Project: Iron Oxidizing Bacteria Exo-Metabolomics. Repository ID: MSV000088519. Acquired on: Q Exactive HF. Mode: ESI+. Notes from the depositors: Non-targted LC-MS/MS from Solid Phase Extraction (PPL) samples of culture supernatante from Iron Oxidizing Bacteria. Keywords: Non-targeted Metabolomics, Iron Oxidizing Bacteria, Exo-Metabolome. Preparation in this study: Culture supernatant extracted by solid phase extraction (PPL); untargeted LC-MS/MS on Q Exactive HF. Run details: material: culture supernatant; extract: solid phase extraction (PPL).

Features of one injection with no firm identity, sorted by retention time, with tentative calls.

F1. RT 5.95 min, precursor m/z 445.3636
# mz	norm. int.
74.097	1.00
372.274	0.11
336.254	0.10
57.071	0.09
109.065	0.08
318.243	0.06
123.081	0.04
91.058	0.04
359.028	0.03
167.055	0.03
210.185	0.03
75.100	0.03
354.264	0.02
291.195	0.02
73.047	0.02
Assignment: By mass alone: 109.065 C7H9O+, 74.097 C4H12N+, 57.071 C4H9+. Formula candidates: C24H49N2O5+ (score 0.49, explains 43%). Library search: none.

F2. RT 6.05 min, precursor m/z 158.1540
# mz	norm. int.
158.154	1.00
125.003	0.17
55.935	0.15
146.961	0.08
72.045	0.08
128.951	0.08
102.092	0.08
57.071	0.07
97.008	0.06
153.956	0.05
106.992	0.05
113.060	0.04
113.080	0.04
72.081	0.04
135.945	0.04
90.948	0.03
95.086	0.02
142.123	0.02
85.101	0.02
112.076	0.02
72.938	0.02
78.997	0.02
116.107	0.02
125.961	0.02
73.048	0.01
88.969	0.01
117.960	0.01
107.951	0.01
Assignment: Likely formula C9H19NO ([M+H]+, ion C9H20NO+).

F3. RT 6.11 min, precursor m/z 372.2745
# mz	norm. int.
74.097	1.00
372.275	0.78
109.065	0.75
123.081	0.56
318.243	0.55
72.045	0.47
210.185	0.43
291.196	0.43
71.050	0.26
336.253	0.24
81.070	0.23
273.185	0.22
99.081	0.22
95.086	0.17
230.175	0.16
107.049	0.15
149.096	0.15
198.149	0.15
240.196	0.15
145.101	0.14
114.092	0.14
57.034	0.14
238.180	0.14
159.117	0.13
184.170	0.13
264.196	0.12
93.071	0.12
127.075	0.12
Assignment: Likely formula C20H37NO5 ([M+H]+, ion C20H38NO5+).
Fragment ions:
  57.034: C3H5O+
  71.050: C4H7O+
  72.045: C3H6NO+
  74.097: C4H12N+
  81.070: C6H9+
  93.071: C7H9+
  95.086: C7H11+
  99.081: C6H11O+
  107.049: C7H7O+
  109.065: C7H9O+
  114.092: C6H12NO+
  123.081: C8H11O+
  127.075: C7H11O2+
  145.101: C11H13+
  149.096: C10H13O+
  159.117: C12H15+
  184.170: C11H22NO+
  198.149: C11H20NO2+
  210.185: C13H24NO+
  230.175: C12H24NO3+
  238.180: C14H24NO2+
  240.196: C14H26NO2+
  273.185: C18H25O2+
  291.196: C18H27O3+
  372.275: C20H38NO5+ precursor

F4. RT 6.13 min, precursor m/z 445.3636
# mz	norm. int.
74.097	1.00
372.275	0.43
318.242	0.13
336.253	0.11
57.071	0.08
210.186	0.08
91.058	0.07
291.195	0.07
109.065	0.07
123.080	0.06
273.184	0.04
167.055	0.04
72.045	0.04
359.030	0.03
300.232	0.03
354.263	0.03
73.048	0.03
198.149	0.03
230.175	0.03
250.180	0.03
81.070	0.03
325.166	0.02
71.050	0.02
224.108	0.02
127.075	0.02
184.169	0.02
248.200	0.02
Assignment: Formula candidates: C24H49N2O5+ (score 0.60, explains 49%). Assuming C24H49N2O5+: peaks explained: 372.275 C20H38NO5+, 210.186 C13H24NO+, 123.080 C8H11O+, 109.065 C7H9O+, 74.097 C4H12N+, 57.071 C4H9+. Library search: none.

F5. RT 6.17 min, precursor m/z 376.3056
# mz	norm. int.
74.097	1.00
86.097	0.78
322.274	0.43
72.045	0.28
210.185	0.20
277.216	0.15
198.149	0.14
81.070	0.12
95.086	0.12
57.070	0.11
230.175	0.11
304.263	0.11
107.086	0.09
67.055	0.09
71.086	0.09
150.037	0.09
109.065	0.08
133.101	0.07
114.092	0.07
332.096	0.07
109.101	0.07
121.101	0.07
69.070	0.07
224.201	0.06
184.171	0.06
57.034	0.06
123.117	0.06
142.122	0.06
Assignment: Likely formula C20H41NO5 ([M+H]+, ion C20H42NO5+).
Fragment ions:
  57.034: C3H5O+
  57.070: C4H9+
  67.055: C5H7+
  69.070: C5H9+
  71.086: C5H11+
  72.045: C3H6NO+
  74.097: C4H12N+
  81.070: C6H9+
  86.097: C5H12N+
  95.086: C7H11+
  107.086: C8H11+
  109.065: C7H9O+
  109.101: C8H13+
  114.092: C6H12NO+
  121.101: C9H13+
  123.117: C9H15+
  133.101: C10H13+
  142.122: C8H16NO+
  184.171: C11H22NO+
  198.149: C11H20NO2+
  322.274: C20H36NO2+

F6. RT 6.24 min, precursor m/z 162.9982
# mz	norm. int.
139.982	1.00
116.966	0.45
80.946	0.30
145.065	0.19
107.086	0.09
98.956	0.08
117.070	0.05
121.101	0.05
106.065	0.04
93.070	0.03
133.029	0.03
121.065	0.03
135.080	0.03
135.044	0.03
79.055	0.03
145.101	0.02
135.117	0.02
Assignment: Likely inorganic or metal-containing ion.

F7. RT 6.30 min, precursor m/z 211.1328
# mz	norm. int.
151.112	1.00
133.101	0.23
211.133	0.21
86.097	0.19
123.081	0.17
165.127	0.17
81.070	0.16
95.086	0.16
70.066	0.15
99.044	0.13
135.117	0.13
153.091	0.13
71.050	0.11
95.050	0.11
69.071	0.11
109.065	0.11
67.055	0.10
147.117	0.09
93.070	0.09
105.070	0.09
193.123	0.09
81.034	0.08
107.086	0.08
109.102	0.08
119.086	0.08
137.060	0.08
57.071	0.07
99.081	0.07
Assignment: Precursor loses CH2O2 to 165.127, C2H4O2 to 151.112. By mass alone: 151.112 C10H15O+, 147.117 C11H15+, 135.117 C10H15+, 133.101 C10H13+, 123.081 C8H11O+, 119.086 C9H11+, 109.102 C8H13+, 109.065 C7H9O+, 107.086 C8H11+, 105.070 C8H9+, 99.081 C6H11O+, 99.044 C5H7O2+, 95.086 C7H11+, 95.050 C6H7O+, 93.070 C7H9+, 86.097 C5H12N+, 81.070 C6H9+, 81.034 C5H5O+, 71.050 C4H7O+, 69.071 C5H9+, 67.055 C5H7+. Often a marker: 86.097 (leucine or isoleucine immonium); isomers are possible. No confident formula. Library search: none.

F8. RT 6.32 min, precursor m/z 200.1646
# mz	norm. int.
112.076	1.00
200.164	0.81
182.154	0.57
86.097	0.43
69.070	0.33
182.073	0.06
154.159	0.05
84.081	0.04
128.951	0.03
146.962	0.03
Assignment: Likely formula C11H21NO2 ([M+H]+, ion C11H22NO2+). Likely class: Piperidines.
Fragment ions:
  69.070: C5H9+
  84.081: C5H10N+
  86.097: C5H12N+
  112.076: C6H10NO+
  154.159: C10H20N+
  182.154: C11H20NO+
  200.164: C11H22NO2+ precursor

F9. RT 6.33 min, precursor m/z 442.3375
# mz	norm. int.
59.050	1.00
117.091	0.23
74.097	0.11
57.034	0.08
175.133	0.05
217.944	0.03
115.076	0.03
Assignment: [M+NH4]+ of C21H44O8, probably PPG (7), CC(O)COC(C)COC(C)COC(C)COC(C)COC(C)COC(C)CO. Likely class: Organooxygen compounds.
Possible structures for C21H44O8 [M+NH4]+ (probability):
  PPG (7), CC(O)COC(C)COC(C)COC(C)COC(C)COC(C)COC(C)CO (85%)
  CC(O)COCC(C)OCC(C)OCC(C)OCC(C)OCC(C)OCC(C)O (3%)
  other (12%)
Fragment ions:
  57.034: C3H5O+
  59.050: C3H7O+
  117.091: C6H13O2+
  175.133: C9H19O3+

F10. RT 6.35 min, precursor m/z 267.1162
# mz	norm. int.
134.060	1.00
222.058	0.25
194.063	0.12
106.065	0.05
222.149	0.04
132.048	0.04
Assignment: Ion formula probably C13H19N2O2S+.
Fragment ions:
  106.065: C7H8N+
  134.060: C8H8NO+
  194.063: C10H12NOS+
  222.058: C11H12NO2S+

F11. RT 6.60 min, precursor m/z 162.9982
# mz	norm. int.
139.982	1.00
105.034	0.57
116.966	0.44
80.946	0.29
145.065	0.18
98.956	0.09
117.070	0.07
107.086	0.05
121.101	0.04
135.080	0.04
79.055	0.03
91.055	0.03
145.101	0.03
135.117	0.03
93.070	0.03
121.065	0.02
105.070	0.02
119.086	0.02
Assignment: Likely inorganic or metal-containing ion. This scan alone may not settle the call.

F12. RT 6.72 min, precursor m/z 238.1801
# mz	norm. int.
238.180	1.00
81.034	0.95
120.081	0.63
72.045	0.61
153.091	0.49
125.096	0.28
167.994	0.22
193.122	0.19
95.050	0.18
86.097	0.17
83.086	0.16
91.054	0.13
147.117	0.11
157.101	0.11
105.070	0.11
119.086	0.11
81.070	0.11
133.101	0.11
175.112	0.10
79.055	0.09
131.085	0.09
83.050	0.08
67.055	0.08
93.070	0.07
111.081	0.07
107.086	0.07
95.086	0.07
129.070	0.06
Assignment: Ion formula probably C14H24NO2+.
Fragment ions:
  67.055: C5H7+
  72.045: C3H6NO+
  79.055: C6H7+
  81.034: C5H5O+
  81.070: C6H9+
  83.050: C5H7O+
  83.086: C6H11+
  86.097: C5H12N+
  91.054: C7H7+
  93.070: C7H9+
  95.050: C6H7O+
  95.086: C7H11+
  105.070: C8H9+
  107.086: C8H11+
  111.081: C7H11O+
  119.086: C9H11+
  120.081: C8H10N+
  125.096: C8H13O+
  129.070: C10H9+
  133.101: C10H13+
  147.117: C11H15+
  153.091: C9H13O2+
  157.101: C12H13+
  175.112: C12H15O+
  193.122: C12H17O2+
  238.180: C14H24NO2+ precursor

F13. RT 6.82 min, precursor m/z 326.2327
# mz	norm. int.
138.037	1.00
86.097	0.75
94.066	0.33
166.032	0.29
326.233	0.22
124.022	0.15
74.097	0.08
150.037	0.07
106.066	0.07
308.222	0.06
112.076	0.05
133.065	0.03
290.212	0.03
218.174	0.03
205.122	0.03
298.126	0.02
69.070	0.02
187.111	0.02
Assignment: Composition C18H32NO4+; not identified further. This scan alone may not settle the call. Some main peaks are unassigned, so the spectrum may be mixed.

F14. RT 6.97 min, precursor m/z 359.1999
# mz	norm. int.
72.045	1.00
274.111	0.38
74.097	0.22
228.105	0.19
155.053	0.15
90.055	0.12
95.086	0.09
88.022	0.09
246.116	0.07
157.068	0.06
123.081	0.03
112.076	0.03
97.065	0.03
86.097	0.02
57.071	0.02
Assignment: Likely formula C17H30N2O4S ([M+H]+, ion C17H31N2O4S+).
Fragment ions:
  72.045: C3H6NO+
  74.097: C4H12N+
  88.022: C3H6NS+
  90.055: C3H8NO2+
  95.086: C7H11+
  155.053: C8H11OS+
  157.068: C8H13OS+
  228.105: C11H18NO2S+
  246.116: C11H20NO3S+
  274.111: C12H20NO4S+

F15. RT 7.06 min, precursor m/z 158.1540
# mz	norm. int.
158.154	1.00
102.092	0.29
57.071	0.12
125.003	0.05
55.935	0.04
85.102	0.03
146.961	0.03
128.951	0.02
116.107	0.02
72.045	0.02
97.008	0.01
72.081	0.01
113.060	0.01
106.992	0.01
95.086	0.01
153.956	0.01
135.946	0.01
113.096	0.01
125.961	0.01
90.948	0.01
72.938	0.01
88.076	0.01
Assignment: Likely formula C9H19NO ([M+H]+, ion C9H20NO+).
Possible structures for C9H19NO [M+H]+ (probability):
  3-methyl-N-(2-methylpropyl)butanamide, CC(C)CNC(=O)CC(C)C (6%)
  N-(2-methylpropyl)pentanamide, CCCCC(=O)NCC(C)C (6%)
  N,N-dibutylformamide, CCCCN(C=O)CCCC (5%)
  other (83%)
Fragment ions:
  57.071: C4H9+
  72.045: C3H6NO+
  72.081: C4H10N+
  85.102: C6H13+
  102.092: C5H12NO+
  116.107: C6H14NO+
  158.154: C9H20NO+ precursor

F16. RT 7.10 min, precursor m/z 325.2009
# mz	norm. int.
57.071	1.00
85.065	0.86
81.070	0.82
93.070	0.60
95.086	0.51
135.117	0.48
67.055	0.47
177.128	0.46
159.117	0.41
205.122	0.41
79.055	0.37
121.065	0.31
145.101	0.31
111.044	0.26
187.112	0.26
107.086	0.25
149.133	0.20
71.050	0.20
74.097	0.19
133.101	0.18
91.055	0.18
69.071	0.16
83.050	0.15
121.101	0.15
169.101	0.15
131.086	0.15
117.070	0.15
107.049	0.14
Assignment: Likely formula C18H28O5 ([M+H]+, ion C18H29O5+).
Fragment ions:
  57.071: C4H9+
  67.055: C5H7+
  69.071: C5H9+
  71.050: C4H7O+
  79.055: C6H7+
  81.070: C6H9+
  83.050: C5H7O+
  85.065: C5H9O+
  91.055: C7H7+
  93.070: C7H9+
  95.086: C7H11+
  107.049: C7H7O+
  107.086: C8H11+
  111.044: C6H7O2+
  117.070: C9H9+
  121.065: C8H9O+
  121.101: C9H13+
  131.086: C10H11+
  133.101: C10H13+
  135.117: C10H15+
  145.101: C11H13+
  149.133: C11H17+
  159.117: C12H15+
  177.128: C12H17O+
  205.122: C13H17O2+

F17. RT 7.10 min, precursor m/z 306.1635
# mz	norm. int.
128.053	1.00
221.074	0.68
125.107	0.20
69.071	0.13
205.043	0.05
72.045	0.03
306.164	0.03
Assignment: By mass alone: 125.107 C7H13N2+, 69.071 C5H9+. No confident formula. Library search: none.

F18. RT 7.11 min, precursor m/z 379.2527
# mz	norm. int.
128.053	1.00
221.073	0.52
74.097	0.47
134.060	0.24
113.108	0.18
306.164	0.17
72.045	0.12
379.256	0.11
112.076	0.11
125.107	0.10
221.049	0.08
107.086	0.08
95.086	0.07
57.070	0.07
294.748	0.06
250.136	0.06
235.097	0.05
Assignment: By mass alone: 134.060 C8H8NO+, 125.107 C7H13N2+, 113.108 C6H13N2+, 112.076 C6H10NO+, 107.086 C8H11+, 95.086 C7H11+, 74.097 C4H12N+, 72.045 C3H6NO+, 57.070 C4H9+. No confident formula. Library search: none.

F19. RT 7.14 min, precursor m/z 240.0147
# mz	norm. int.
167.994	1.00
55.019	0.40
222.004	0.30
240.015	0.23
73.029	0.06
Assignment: [M+H]+ of C10H9NO2S2, probably 3-(1,3-benzothiazol-2-ylsulfanyl)propanoic acid, O=C(O)CCSc1nc2ccccc2s1. Likely class: Benzothiazoles.
Possible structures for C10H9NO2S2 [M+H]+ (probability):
  3-(1,3-benzothiazol-2-ylsulfanyl)propanoic acid, O=C(O)CCSc1nc2ccccc2s1 (74%)
  other (26%)
Fragment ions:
  55.019: C3H3O+
  73.029: C3H5O2+
  167.994: C7H6NS2+ (piece *Sc1nc2ccccc2s1)
  222.004: C10H8NOS2+
  240.015: C10H10NO2S2+ precursor
